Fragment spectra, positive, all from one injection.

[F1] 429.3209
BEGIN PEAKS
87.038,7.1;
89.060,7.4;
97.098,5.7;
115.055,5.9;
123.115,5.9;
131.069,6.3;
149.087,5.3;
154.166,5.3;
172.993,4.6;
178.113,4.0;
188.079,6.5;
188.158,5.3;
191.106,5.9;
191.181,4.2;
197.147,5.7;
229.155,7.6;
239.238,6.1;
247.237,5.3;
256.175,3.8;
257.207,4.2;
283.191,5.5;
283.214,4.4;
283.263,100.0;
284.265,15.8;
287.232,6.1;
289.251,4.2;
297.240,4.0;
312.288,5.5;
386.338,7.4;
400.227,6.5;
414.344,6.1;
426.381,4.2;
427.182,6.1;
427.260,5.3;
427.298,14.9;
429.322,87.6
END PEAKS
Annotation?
Ion formula probably C24H45O6+. Confidence 0.83. Elutes at 7.5 min.
Peak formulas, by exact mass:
- 429.322 precursor
- 283.263 C18H35O2+
- 283.191 C16H27O4+
- 239.238 C16H31O+
- 191.106 C12H15O2+
- 131.069 C6H11O3+
- 115.055 C9H7+

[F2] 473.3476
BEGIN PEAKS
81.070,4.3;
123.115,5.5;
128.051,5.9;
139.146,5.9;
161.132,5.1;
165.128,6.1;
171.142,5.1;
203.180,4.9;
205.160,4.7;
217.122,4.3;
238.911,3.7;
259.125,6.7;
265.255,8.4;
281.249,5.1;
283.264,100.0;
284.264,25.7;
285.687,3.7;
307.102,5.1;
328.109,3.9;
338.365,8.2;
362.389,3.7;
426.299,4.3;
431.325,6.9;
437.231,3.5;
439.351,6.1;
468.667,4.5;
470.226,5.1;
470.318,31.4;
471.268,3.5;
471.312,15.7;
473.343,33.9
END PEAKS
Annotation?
Ion formula probably C26H49O7+. Confidence 0.54. Elutes at 7.5 min.
Candidates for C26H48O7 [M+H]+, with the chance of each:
- CCCCCCCCC=CCCCCCCCC(=O)OCC1OC(OCC)C(O)C(O)C1O, p=7%
- bkos#36, CC1OC(OCCCCCCCCCCCCCCCCCC(=O)CC(=O)O)C(O)CC1O, p=3%
- bkas#36, CC(CCCCCCCCCCCCCCCC(=O)CC(=O)O)OC1OC(C)C(O)CC1O, p=3%
- other, p=87%
Peak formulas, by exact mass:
- 473.343 precursor
- 283.264 C18H35O2+
- 217.122 C14H17O2+
- 203.180 C15H23+
- 165.128 C11H17O+
- 161.132 C12H17+
- 81.070 C6H9+

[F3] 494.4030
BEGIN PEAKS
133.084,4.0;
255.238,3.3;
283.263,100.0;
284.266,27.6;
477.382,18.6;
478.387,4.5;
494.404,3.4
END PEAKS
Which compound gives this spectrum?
Ion formula C26H56NO7+; adduct and structure open. Some main peaks are unassigned, so the spectrum may be mixed. Elutes at 7.5 min.

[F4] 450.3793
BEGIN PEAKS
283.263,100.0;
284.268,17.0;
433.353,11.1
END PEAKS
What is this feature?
Ion formula C24H52NO6+; adduct and structure open. Some main peaks are unassigned, so the spectrum may be mixed. Elutes at 7.6 min.

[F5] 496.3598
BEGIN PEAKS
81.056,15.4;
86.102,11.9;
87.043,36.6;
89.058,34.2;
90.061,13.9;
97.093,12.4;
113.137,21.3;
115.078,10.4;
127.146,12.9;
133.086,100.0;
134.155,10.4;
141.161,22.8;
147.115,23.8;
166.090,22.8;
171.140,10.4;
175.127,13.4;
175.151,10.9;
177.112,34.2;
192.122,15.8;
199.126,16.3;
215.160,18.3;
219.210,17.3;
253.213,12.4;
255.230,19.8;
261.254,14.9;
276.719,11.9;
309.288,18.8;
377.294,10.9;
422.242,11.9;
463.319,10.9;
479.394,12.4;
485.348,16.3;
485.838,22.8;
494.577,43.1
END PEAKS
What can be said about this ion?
Ion formula probably C28H50NO6+. This scan alone may not settle the call. Elutes at 7.7 min.

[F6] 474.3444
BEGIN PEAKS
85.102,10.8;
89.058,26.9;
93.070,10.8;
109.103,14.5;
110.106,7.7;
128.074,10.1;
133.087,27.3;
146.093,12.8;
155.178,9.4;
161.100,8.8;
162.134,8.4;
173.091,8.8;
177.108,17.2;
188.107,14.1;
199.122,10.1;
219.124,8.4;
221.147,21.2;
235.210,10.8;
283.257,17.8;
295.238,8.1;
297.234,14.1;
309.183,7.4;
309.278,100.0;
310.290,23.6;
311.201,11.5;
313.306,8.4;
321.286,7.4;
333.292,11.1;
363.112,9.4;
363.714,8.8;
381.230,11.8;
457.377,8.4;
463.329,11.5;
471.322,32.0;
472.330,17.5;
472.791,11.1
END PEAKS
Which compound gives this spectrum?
By mass alone: 173.091 C7H13N2O3+, 93.070 C7H9+. No confident formula. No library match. Elutes at 7.7 min.

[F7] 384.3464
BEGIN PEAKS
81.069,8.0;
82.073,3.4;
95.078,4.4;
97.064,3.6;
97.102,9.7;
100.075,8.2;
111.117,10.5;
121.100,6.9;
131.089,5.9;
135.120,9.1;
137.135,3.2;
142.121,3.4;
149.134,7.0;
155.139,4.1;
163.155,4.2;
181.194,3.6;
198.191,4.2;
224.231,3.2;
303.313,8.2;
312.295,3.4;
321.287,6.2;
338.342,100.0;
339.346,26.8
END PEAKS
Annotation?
[M+H]+ of C23H45NO3; probably 4-hydroxy-1-octadecylpyrrolidine-2-carboxylic acid, CCCCCCCCCCCCCCCCCCN1CC(O)CC1C(=O)O or a near isomer. Confidence 0.75. Elutes at 7.7 min.
Candidates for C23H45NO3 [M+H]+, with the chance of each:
- 4-hydroxy-1-octadecylpyrrolidine-2-carboxylic acid, CCCCCCCCCCCCCCCCCCN1CC(O)CC1C(=O)O, p=21%
- other, p=79%
Peak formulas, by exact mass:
- 338.342 C22H44NO+
- 111.117 C8H15+
- 100.075 C5H10NO+
- 81.069 C6H9+

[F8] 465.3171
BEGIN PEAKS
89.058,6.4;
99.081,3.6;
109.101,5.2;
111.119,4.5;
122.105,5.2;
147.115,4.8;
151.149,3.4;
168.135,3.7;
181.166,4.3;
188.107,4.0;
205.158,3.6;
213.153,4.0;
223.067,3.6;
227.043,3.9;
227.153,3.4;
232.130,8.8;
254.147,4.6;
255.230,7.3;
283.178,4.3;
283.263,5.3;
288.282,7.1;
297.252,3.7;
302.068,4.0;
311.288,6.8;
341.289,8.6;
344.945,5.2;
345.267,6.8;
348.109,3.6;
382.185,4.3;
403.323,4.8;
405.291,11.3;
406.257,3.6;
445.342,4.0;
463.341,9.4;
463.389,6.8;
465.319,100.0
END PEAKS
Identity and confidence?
Ion formula probably C25H46NaO6+. This scan alone may not settle the call. Elutes at 7.7 min.

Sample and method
Sample origin: Homo sapiens
Instrument: maXis impact HD
Sample: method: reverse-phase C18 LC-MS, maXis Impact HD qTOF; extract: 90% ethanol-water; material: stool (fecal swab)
Project: American Gut Phase 1 - Metabolomics
Repository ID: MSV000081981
